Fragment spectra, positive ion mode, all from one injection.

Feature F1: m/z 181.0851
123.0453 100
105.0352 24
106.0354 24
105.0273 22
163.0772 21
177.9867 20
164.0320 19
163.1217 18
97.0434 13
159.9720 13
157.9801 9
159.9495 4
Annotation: C10H13O3+; most likely C10H12O3 as [M+H]+. No structure assigned. This scan alone may not settle the call. Estimated probability 0.92. Elutes at 213 s.
Structure candidates for C10H12O3 [M+H]+, most likely first: 2-hydroxypropyl benzoate, CC(O)COC(=O)c1ccccc1: 0.10; 3-hydroxypropyl benzoate, O=C(OCCCO)c1ccccc1: 0.06; other: 0.84
Peaks: 163.0772 C10H11O2+ loss of H2O; 123.0453 C7H7O2+ loss of C3H6O; 105.0352 C7H5O+ loss of C3H8O2

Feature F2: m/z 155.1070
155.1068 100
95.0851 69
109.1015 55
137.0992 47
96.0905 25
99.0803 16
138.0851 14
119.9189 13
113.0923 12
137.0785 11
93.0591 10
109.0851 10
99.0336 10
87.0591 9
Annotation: The ion is C9H15O2+. Elutes at 213 s.

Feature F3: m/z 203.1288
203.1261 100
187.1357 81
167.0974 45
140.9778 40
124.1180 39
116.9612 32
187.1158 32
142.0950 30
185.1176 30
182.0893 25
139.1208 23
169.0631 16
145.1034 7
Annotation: The ion is C10H19O4+. This scan alone may not settle the call. Elutes at 213 s.

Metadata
Organism: Homo sapiens
Mass spectrometer: maXis
Treatment: decomposition of donor body outdoors
Method: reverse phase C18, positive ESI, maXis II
Material: skin swab
Clinical group: deceased
Extract: 80% methanol
Dataset: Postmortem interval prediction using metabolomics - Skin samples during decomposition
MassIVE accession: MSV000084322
